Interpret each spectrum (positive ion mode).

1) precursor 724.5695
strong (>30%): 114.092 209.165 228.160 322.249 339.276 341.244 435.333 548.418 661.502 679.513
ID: Low-mass fragments fit 114.092 C6H12NO+. Eluted at 137 s.

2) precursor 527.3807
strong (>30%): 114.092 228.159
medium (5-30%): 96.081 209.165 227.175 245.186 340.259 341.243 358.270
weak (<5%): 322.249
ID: Low-mass fragments fit 114.092 C6H12NO+, 96.081 C6H10N+. Eluted at 137 s.

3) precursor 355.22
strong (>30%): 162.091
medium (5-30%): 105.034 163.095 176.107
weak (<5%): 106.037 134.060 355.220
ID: C21H28N3O2+; most likely C21H27N3O2 as [M+H]+. No structure assigned. The selected precursor is its M+1 isotope peak. Eluted at 138 s.

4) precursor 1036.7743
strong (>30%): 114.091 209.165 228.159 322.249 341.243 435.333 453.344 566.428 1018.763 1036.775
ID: Low-mass fragments fit 114.091 C6H12NO+. Eluted at 140 s.

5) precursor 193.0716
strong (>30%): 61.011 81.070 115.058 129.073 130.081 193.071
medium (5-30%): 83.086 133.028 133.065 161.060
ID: Unassigned. Eluted at 140 s.

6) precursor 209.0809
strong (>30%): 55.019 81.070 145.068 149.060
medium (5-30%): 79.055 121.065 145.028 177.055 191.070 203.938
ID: Low-mass fragments fit 121.065 C8H9O+, 81.070 C6H9+, 79.055 C6H7+, 55.019 C3H3O+. Eluted at 142 s.

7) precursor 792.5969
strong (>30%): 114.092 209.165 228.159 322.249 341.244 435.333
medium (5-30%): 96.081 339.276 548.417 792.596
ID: Low-mass fragments fit 114.092 C6H12NO+, 96.081 C6H10N+. Eluted at 144 s.

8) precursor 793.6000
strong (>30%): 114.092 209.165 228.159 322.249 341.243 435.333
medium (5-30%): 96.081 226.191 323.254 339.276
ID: Low-mass fragments fit 114.092 C6H12NO+, 96.081 C6H10N+. Eluted at 144 s.

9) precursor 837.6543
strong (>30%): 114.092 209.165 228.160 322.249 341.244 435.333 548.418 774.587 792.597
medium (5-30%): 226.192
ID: Low-mass fragments fit 114.092 C6H12NO+. Eluted at 144 s.

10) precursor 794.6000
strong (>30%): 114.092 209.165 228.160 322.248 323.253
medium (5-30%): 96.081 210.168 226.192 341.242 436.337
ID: Low-mass fragments fit 114.092 C6H12NO+, 96.081 C6H10N+. Eluted at 145 s.

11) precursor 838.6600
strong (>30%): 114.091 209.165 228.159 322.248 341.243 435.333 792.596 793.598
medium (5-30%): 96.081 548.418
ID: Low-mass fragments fit 114.091 C6H12NO+, 96.081 C6H10N+. Eluted at 145 s.

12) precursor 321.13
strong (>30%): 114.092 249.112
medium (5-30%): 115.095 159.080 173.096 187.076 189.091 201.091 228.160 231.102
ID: Low-mass fragments fit 114.092 C6H12NO+. Eluted at 145 s.

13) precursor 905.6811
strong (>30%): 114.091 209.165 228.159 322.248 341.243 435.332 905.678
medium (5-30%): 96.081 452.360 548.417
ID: Low-mass fragments fit 114.091 C6H12NO+, 96.081 C6H10N+. Eluted at 150 s.

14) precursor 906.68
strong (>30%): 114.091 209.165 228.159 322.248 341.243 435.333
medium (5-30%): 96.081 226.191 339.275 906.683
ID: Low-mass fragments fit 114.091 C6H12NO+, 96.081 C6H10N+. Eluted at 151 s.

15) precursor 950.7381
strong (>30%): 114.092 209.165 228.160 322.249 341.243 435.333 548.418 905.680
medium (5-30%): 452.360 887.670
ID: Low-mass fragments fit 114.092 C6H12NO+. Eluted at 151 s.

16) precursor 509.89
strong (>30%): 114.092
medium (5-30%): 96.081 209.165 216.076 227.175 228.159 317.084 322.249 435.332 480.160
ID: Low-mass fragments fit 114.092 C6H12NO+, 96.081 C6H10N+. Eluted at 152 s.

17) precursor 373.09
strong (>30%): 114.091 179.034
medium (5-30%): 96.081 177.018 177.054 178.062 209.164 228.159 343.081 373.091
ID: Low-mass fragments fit 114.091 C6H12NO+, 96.081 C6H10N+. Eluted at 155 s.

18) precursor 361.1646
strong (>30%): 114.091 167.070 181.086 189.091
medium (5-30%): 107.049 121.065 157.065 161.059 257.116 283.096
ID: Possibly a dimer of the ion at 181.086. Low-mass fragments fit 121.065 C8H9O+, 114.091 C6H12NO+, 107.049 C7H7O+. Eluted at 158 s.

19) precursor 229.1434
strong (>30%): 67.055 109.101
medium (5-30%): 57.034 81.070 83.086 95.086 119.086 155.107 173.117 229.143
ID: Low-mass fragments fit 109.101 C8H13+, 95.086 C7H11+, 83.086 C6H11+, 81.070 C6H9+, 67.055 C5H7+, 57.034 C3H5O+. Eluted at 159 s.

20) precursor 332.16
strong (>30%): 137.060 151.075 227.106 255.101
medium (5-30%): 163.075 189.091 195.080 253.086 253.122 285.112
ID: Reads as calcium adduct ion (CaC11H29N2O5Na+). Eluted at 160 s.

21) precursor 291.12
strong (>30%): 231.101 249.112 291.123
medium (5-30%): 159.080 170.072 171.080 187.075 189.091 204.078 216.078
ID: Reads as calcium adduct ion (CaC8H24N2O5Na+). Eluted at 160 s.

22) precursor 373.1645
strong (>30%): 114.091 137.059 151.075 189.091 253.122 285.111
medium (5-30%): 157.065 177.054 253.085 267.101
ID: Low-mass fragments fit 114.091 C6H12NO+. Eluted at 161 s.

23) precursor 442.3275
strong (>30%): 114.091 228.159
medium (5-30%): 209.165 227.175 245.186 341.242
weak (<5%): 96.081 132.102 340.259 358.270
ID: Low-mass fragments fit 114.091 C6H12NO+. Eluted at 161 s.

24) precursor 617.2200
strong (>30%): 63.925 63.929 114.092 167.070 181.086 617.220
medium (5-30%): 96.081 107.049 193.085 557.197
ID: Low-mass fragments fit 114.092 C6H12NO+, 107.049 C7H7O+, 96.081 C6H10N+. Eluted at 161 s.

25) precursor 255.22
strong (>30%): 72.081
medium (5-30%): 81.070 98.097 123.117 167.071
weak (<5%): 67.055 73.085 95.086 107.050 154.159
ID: Low-mass fragments fit 98.097 C6H12N+, 72.081 C4H10N+. Eluted at 163 s.

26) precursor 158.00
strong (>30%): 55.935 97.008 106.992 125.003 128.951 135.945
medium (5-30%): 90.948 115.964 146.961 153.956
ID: Likely inorganic or metal-containing ion. Eluted at 164 s.

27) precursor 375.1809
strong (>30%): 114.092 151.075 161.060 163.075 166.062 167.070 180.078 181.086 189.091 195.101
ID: Low-mass fragments fit 114.092 C6H12NO+. Eluted at 164 s.

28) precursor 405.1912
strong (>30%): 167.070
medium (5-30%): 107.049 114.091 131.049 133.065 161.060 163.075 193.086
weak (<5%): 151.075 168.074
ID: Low-mass fragments fit 114.091 C6H12NO+. Eluted at 164 s.

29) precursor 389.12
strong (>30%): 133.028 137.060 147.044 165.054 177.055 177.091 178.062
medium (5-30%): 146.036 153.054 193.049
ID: Reads as calcium adduct ion (CaC11H27NO11+). Eluted at 165 s.

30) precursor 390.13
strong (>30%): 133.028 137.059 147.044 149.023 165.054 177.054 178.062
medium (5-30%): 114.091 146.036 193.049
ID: Low-mass fragments fit 114.091 C6H12NO+. Eluted at 166 s.

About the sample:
Organism: Euphorbiaceae
MS platform: Q-Exactive Plus
Study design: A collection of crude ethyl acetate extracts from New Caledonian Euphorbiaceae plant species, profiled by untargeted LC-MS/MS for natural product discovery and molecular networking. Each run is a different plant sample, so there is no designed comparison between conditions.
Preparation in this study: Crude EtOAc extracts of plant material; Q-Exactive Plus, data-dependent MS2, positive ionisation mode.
Setting: New Caledonia
Extract: ethyl acetate
Material: plant crude extract
Method: Q-Exactive Plus, ddMS2, positive mode
Title: New Caledonian Euphorbiaceae part1
Tags: euphorbiaceae, new-caledonia
